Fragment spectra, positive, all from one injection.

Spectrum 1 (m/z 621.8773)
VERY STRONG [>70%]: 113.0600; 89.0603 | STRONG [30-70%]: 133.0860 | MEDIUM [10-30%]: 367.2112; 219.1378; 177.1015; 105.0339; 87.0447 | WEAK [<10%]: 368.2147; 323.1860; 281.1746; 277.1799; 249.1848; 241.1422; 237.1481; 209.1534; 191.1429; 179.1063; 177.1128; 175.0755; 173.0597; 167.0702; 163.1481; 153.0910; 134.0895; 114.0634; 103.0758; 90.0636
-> By mass alone: 113.0600 C6H9O2+, 89.0603 C4H9O2+, 87.0447 C4H7O2+. Commonly read as 89.0603 (polyethylene glycol unit), though other structures fit. tR 11.1 min.

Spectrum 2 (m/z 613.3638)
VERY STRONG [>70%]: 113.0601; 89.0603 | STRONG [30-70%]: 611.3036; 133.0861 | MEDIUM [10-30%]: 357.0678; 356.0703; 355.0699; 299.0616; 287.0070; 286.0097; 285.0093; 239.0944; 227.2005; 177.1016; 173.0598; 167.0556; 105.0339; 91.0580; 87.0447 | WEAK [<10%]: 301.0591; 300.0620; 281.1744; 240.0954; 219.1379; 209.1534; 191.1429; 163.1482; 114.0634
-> By mass alone: 163.1482 C12H19+, 113.0601 C6H9O2+, 89.0603 C4H9O2+, 87.0447 C4H7O2+. Commonly read as 89.0603 (polyethylene glycol unit), though other structures fit. tR 11.1 min.

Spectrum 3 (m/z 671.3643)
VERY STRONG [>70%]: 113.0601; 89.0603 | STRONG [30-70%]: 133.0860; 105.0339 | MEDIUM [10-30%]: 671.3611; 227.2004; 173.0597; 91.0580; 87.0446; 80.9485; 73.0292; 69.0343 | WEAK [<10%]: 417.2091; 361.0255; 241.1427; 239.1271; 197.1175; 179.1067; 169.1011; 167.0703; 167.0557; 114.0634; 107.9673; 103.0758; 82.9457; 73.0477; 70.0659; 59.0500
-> By mass alone: 113.0601 C6H9O2+, 89.0603 C4H9O2+, 87.0446 C4H7O2+, 73.0292 C3H5O2+, 70.0659 C4H8N+, 69.0343 C4H5O+, 59.0500 C3H7O+. Commonly read as 89.0603 (polyethylene glycol unit), though other structures fit. tR 11.1 min.

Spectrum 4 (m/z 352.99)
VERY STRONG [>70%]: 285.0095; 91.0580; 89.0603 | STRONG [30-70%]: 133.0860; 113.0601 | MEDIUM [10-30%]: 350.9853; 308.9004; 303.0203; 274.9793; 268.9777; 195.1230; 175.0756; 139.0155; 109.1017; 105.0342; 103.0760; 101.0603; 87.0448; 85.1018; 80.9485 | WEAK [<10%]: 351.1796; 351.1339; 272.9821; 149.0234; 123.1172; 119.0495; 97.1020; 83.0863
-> By mass alone: 123.1172 C9H15+, 113.0601 C6H9O2+, 109.1017 C8H13+, 103.0760 C5H11O2+, 101.0603 C5H9O2+, 97.1020 C7H13+, 89.0603 C4H9O2+, 87.0448 C4H7O2+, 85.1018 C6H13+, 83.0863 C6H11+. Commonly read as 89.0603 (polyethylene glycol unit), though other structures fit. tR 11.1 min.

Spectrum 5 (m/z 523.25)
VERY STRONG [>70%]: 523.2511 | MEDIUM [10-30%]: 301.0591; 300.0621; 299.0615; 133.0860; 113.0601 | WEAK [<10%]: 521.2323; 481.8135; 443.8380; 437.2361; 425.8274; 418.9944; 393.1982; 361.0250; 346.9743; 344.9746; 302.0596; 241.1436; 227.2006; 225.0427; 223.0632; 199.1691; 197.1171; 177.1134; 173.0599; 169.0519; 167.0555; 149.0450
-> By mass alone: 169.0519 C9H5N4+, 149.0450 C5H9O5+, 113.0601 C6H9O2+. tR 11.1 min.

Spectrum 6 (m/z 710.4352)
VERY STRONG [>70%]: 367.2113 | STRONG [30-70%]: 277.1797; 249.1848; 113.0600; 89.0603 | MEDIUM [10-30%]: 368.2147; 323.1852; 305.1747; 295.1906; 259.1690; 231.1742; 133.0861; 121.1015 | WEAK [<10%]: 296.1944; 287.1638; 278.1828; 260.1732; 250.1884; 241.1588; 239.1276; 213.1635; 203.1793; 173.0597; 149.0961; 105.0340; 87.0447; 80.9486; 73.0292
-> By mass alone: 121.1015 C9H13+, 113.0600 C6H9O2+, 89.0603 C4H9O2+, 87.0447 C4H7O2+. Commonly read as 89.0603 (polyethylene glycol unit), though other structures fit. tR 11.1 min.

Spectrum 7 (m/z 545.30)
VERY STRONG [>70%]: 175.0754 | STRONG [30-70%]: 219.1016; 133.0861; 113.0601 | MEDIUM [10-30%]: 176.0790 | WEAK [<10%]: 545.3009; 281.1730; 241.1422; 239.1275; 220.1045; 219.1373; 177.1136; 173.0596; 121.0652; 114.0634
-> By mass alone: 113.0601 C6H9O2+. tR 11.2 min.

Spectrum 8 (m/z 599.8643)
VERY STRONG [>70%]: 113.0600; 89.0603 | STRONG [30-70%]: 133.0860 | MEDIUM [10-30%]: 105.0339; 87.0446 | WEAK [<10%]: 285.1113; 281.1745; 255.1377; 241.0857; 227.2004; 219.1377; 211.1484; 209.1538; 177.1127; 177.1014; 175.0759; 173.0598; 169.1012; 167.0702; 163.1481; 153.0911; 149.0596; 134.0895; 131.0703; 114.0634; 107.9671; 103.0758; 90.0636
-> By mass alone: 113.0600 C6H9O2+, 103.0758 C5H11O2+, 89.0603 C4H9O2+, 87.0446 C4H7O2+. Commonly read as 89.0603 (polyethylene glycol unit), though other structures fit. tR 11.2 min.

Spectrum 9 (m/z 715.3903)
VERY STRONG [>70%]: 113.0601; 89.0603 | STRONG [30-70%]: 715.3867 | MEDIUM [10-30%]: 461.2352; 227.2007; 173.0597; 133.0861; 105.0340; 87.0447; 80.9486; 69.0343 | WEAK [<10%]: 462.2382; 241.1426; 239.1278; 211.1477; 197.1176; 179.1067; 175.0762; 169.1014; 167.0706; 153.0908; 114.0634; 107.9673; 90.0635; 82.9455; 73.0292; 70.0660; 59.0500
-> By mass alone: 113.0601 C6H9O2+, 89.0603 C4H9O2+, 87.0447 C4H7O2+, 73.0292 C3H5O2+, 69.0343 C4H5O+. Commonly read as 89.0603 (polyethylene glycol unit), though other structures fit. tR 11.2 min.

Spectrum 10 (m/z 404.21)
VERY STRONG [>70%]: 105.0704 | STRONG [30-70%]: 121.0651 | MEDIUM [10-30%]: 299.0618; 225.0428; 133.0861; 113.0601; 89.0603 | WEAK [<10%]: 331.1305; 323.1856; 300.0631; 239.0947; 223.0633; 177.1125; 175.0755; 173.0598; 167.0555; 149.0235; 147.0653; 129.0548; 122.0684; 119.0494; 111.0444; 106.0737; 105.0341; 103.0759; 98.9848; 93.0705; 87.0447
-> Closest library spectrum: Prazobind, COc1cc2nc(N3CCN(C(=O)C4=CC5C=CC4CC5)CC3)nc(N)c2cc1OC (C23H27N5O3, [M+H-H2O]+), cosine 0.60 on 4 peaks; too weak to name it. By mass alone: 129.0548 C6H9O3+, 121.0651 C8H9O+, 113.0601 C6H9O2+, 105.0704 C8H9+, 103.0759 C5H11O2+, 93.0705 C7H9+, 89.0603 C4H9O2+, 87.0447 C4H7O2+. Commonly read as 89.0603 (polyethylene glycol unit), though other structures fit. tR 11.2 min.

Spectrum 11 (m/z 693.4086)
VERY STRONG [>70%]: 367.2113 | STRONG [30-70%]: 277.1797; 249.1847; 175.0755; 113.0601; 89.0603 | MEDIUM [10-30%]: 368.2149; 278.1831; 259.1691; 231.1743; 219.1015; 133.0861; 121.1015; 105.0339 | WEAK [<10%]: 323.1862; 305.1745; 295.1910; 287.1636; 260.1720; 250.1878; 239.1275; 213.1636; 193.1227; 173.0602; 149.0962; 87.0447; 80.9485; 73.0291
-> By mass alone: 121.1015 C9H13+, 113.0601 C6H9O2+, 89.0603 C4H9O2+, 87.0447 C4H7O2+, 73.0291 C3H5O2+. Commonly read as 89.0603 (polyethylene glycol unit), though other structures fit. tR 11.2 min.

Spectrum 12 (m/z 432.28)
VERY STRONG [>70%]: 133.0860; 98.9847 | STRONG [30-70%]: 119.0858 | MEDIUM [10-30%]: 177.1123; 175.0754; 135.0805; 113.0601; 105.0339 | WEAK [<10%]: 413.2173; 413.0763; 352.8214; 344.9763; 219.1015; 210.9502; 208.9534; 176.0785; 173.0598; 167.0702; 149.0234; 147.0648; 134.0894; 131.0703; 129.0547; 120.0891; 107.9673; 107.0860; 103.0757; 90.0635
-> By mass alone: 119.0858 C9H11+, 113.0601 C6H9O2+. tR 11.2 min.

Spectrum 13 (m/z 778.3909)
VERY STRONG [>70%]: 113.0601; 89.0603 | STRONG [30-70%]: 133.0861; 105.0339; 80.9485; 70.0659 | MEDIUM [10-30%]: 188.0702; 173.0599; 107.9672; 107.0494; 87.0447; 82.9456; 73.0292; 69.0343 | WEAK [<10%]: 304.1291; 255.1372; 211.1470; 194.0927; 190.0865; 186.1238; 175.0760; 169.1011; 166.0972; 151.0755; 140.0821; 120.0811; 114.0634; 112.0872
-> By mass alone: 140.0821 C6H10N3O+, 120.0811 C8H10N+, 113.0601 C6H9O2+, 112.0872 C5H10N3+, 107.0494 C7H7O+, 89.0603 C4H9O2+, 87.0447 C4H7O2+, 73.0292 C3H5O2+, 70.0659 C4H8N+, 69.0343 C4H5O+. Commonly read as 89.0603 (polyethylene glycol unit), 70.0659 (proline immonium), though other structures fit. tR 11.2 min.

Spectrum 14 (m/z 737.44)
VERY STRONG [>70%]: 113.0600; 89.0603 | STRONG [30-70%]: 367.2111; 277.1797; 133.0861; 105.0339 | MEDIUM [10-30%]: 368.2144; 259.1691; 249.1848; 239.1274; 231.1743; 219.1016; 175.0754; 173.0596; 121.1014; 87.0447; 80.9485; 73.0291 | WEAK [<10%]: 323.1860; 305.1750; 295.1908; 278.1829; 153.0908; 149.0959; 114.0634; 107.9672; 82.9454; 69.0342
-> By mass alone: 121.1014 C9H13+, 113.0600 C6H9O2+, 89.0603 C4H9O2+, 87.0447 C4H7O2+, 73.0291 C3H5O2+, 69.0342 C4H5O+. Commonly read as 89.0603 (polyethylene glycol unit), though other structures fit. tR 11.2 min.

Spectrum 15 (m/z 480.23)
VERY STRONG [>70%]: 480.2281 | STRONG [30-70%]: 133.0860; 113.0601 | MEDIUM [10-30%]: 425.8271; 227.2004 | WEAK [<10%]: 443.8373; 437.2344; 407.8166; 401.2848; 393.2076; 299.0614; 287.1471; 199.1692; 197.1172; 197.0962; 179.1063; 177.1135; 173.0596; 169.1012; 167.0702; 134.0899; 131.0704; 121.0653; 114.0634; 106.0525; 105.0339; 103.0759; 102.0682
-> By mass alone: 131.0704 C6H11O3+, 121.0653 C8H9O+, 113.0601 C6H9O2+, 103.0759 C5H11O2+. tR 11.2 min.

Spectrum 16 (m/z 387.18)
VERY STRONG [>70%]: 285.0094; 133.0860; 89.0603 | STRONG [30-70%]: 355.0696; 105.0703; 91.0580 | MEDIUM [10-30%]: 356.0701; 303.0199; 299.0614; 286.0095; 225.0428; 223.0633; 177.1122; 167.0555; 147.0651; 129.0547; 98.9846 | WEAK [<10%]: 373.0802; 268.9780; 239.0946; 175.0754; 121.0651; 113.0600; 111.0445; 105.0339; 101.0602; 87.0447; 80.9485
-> By mass alone: 121.0651 C8H9O+, 113.0600 C6H9O2+, 111.0445 C6H7O2+, 105.0703 C8H9+, 101.0602 C5H9O2+, 89.0603 C4H9O2+, 87.0447 C4H7O2+. Commonly read as 89.0603 (polyethylene glycol unit), though other structures fit. tR 11.2 min.

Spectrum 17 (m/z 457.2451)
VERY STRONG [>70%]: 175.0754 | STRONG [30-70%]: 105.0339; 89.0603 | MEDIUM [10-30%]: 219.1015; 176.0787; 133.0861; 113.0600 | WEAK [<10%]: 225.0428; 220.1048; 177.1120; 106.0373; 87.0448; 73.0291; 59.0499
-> By mass alone: 113.0600 C6H9O2+, 89.0603 C4H9O2+, 73.0291 C3H5O2+. Commonly read as 89.0603 (polyethylene glycol unit), though other structures fit. tR 11.2 min.

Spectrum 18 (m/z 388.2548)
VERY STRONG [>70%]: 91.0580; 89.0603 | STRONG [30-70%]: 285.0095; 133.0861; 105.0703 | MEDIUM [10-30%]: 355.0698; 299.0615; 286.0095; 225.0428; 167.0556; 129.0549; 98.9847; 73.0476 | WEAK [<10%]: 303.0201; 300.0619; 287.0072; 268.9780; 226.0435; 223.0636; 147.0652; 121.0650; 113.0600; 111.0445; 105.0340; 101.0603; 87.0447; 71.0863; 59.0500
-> By mass alone: 129.0549 C6H9O3+, 121.0650 C8H9O+, 113.0600 C6H9O2+, 111.0445 C6H7O2+, 105.0703 C8H9+, 89.0603 C4H9O2+, 87.0447 C4H7O2+. Commonly read as 89.0603 (polyethylene glycol unit), though other structures fit. tR 11.2 min.

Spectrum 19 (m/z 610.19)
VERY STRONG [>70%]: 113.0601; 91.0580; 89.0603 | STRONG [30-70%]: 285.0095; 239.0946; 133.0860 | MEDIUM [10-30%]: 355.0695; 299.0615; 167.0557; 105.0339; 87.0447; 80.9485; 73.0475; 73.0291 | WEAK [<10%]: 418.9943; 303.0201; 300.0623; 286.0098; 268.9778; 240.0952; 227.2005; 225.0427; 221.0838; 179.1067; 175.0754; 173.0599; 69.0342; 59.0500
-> By mass alone: 113.0601 C6H9O2+, 89.0603 C4H9O2+, 87.0447 C4H7O2+, 73.0291 C3H5O2+, 69.0342 C4H5O+, 59.0500 C3H7O+. Commonly read as 89.0603 (polyethylene glycol unit), though other structures fit. tR 11.2 min.

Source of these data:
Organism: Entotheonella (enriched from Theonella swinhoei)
Mass spectrometer: Q Exactive
Dataset: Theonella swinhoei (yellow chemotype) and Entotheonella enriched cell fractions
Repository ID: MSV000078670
